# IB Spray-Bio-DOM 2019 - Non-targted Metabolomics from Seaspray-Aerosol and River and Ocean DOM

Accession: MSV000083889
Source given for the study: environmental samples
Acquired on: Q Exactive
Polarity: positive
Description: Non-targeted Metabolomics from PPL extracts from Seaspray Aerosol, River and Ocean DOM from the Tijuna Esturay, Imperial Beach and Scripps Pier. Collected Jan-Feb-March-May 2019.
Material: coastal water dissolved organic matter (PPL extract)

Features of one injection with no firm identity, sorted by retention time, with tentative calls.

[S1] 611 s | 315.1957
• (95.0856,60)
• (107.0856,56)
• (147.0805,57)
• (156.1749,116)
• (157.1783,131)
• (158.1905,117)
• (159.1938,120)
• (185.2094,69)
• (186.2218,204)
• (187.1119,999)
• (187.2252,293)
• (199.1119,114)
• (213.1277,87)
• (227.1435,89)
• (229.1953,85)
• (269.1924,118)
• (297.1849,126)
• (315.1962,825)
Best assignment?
[M+H]+ of C20H26O3; a weak lead is CC(C)c1ccc2c(c1)C(=O)CC1C(C)(C(=O)O)CCCC21C or something close to it. (p = 0.55).
Possible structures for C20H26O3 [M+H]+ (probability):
- CC(C)c1ccc2c(c1)C(=O)CC1C(C)(C(=O)O)CCCC21C (45%)
- CC(C)c1ccc2c(c1)C(=O)CC1C(C)(OC=O)CCCC21C (8%)
- 12-Oxograndiflorenic acid, C=C1CC23CCC4C(C)(C(=O)O)CCCC4(C)C2=CC(=O)C1C3 (6%)
- CC(C)c1ccc2c(c1)CC(=O)C1C(C)(C(=O)O)CCCC21C (5%)
- CC(C)c1ccc2c(c1)C(=O)CC1(C)C(C(=O)O)CCCC21C (4%)
- other (32%)
Peak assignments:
- 95.0856 C7H11+
- 107.0856 C8H11+
- 147.0805 C10H11O+
- 187.1119 C13H15O+
- 199.1119 C14H15O+
- 213.1277 C15H17O+
- 227.1435 C16H19O+
- 229.1953 C17H25+
- 297.1849 C20H25O2+
- 315.1962 precursor

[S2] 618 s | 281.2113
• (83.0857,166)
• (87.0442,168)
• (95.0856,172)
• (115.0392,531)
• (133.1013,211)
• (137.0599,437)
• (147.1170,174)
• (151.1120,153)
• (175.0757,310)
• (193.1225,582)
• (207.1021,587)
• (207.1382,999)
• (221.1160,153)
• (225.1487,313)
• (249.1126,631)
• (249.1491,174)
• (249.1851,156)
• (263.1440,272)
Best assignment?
Best ion formula, uncertain: C17H29O3+. (p = 0.84).
Peak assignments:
- 83.0857 C6H11+
- 87.0442 C4H7O2+
- 95.0856 C7H11+
- 115.0392 C5H7O3+
- 133.1013 C10H13+
- 137.0599 C8H9O2+
- 147.1170 C11H15+
- 151.1120 C10H15O+
- 193.1225 C12H17O2+
- 207.1382 C13H19O2+
- 225.1487 C13H21O3+
- 249.1851 C16H25O2+

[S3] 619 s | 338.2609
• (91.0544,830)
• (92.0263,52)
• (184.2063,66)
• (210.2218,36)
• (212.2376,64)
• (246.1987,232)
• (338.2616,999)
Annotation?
C21H37ClN+; most likely C21H37ClN as [M]+. No structure assigned. Likely class: Benzene and substituted derivatives. (p = 0.88).
Possible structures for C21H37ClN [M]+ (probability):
- benzyl-(chloromethyl)-dodecyl-methylazanium, CCCCCCCCCCCC[N+](C)(CCl)Cc1ccccc1 (11%)
- other (89%)
Peak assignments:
- 91.0544 C7H7+
- 92.0263 C3H7ClN+
- 184.2063 C12H26N+
- 210.2218 C14H28N+
- 212.2376 C14H30N+
- 246.1987 C14H29ClN+
- 338.2616 precursor
